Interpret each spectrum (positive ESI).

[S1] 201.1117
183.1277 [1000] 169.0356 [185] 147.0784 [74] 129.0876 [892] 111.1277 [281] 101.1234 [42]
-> Ion formula probably C10H17O4+. This scan alone may not settle the call. Some main peaks are unassigned, so the spectrum may be mixed. Elutes at 81 s.

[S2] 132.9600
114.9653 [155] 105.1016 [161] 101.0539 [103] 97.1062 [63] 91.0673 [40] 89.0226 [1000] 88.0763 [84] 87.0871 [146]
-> Likely inorganic or metal-containing ion. This scan alone may not settle the call. Elutes at 81 s.

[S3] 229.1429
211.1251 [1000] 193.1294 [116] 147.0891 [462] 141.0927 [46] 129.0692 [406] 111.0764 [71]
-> Ion formula probably C12H21O4+. This scan alone may not settle the call. Some main peaks are unassigned, so the spectrum may be mixed. Elutes at 81 s.

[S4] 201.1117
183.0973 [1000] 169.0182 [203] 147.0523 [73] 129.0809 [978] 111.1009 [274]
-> Ion formula probably C10H17O4+. This scan alone may not settle the call. Elutes at 82 s.

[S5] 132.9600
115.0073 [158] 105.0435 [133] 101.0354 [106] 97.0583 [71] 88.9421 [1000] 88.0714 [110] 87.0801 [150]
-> Likely inorganic or metal-containing ion. This scan alone may not settle the call. Elutes at 82 s.

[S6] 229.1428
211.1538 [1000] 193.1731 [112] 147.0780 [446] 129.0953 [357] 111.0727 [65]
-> Ion formula probably C12H21O4+. This scan alone may not settle the call. Some main peaks are unassigned, so the spectrum may be mixed. Elutes at 83 s.

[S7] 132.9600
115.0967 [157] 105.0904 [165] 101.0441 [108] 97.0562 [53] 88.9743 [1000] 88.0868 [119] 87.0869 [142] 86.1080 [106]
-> Likely inorganic or metal-containing ion. This scan alone may not settle the call. Elutes at 83 s.

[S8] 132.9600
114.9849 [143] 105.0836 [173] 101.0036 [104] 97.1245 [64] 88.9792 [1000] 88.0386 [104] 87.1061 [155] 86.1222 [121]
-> Likely inorganic or metal-containing ion. Elutes at 84 s.

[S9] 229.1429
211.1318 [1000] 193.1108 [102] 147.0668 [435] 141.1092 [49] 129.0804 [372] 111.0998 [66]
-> Ion formula probably C12H21O4+. This scan alone may not settle the call. Elutes at 85 s.
Peak formulas, by exact mass: 211.1318 C12H19O3+ (H2O lost)

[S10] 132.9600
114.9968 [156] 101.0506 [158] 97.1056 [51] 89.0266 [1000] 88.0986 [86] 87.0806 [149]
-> Likely inorganic or metal-containing ion. This scan alone may not settle the call. Elutes at 85 s.

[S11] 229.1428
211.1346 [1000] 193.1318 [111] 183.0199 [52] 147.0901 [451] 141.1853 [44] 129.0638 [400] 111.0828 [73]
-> Ion C12H21O4+, likely [M+H]+ of C12H20O4; structure open. This scan alone may not settle the call. Elutes at 86 s.
Peak formulas, by exact mass: 211.1346 C12H19O3+ (H2O lost)

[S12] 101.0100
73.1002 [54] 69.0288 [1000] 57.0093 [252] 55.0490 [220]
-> Likely inorganic or metal-containing ion. This scan alone may not settle the call. Elutes at 90 s.

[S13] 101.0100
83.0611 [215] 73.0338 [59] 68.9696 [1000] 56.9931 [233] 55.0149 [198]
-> Likely inorganic or metal-containing ion. This scan alone may not settle the call. Elutes at 91 s.

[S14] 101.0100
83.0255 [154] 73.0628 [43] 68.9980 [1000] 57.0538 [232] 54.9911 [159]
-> Likely inorganic or metal-containing ion. This scan alone may not settle the call. Elutes at 91 s.

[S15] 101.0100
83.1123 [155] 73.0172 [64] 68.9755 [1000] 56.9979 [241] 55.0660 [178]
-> Likely inorganic or metal-containing ion. This scan alone may not settle the call. Elutes at 92 s.

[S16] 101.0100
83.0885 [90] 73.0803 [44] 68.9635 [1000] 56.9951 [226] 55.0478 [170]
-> Likely inorganic or metal-containing ion. This scan alone may not settle the call. Elutes at 93 s.

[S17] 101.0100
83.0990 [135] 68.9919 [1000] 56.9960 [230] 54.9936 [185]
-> Likely inorganic or metal-containing ion. This scan alone may not settle the call. Elutes at 94 s.

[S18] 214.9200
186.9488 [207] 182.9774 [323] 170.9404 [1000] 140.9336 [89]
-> Likely inorganic or metal-containing ion. This scan alone may not settle the call. Elutes at 96 s.

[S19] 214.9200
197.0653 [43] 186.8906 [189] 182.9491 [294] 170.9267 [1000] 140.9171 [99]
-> Likely inorganic or metal-containing ion. Elutes at 97 s.

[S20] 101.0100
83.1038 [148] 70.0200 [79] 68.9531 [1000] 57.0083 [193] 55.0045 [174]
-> Likely inorganic or metal-containing ion. This scan alone may not settle the call. Elutes at 98 s.

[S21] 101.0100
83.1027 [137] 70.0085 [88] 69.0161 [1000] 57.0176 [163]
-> Likely inorganic or metal-containing ion. This scan alone may not settle the call. Elutes at 99 s.

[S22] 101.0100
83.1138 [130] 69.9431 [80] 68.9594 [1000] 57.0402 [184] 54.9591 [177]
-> Likely inorganic or metal-containing ion. Elutes at 100 s.

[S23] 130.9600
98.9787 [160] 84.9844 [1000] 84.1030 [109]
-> Likely inorganic or metal-containing ion. This scan alone may not settle the call. Elutes at 100 s.

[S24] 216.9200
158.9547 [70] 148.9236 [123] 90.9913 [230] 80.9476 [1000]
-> Likely inorganic or metal-containing ion. This scan alone may not settle the call. Elutes at 105 s.

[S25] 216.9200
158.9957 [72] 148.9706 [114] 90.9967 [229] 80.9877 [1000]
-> Likely inorganic or metal-containing ion. Elutes at 106 s.

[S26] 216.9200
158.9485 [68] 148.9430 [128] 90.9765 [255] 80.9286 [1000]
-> Likely inorganic or metal-containing ion. Elutes at 106 s.

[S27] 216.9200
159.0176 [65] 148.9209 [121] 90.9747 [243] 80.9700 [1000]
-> Likely inorganic or metal-containing ion. Elutes at 107 s.

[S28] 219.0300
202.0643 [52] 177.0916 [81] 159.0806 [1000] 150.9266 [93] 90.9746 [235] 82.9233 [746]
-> Likely inorganic or metal-containing ion. This scan alone may not settle the call. Elutes at 108 s.

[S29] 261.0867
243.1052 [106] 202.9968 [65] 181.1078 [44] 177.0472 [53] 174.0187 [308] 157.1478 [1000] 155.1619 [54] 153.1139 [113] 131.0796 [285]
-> Composition C8H18N2NaO4S+; not identified further. This scan alone may not settle the call. Some main peaks are unassigned, so the spectrum may be mixed. Elutes at 108 s.

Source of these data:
Acquired on: LTQ Orbitrap Velos (Thermo Scientific)
Sample metadata: run type: pooled QC
Dataset: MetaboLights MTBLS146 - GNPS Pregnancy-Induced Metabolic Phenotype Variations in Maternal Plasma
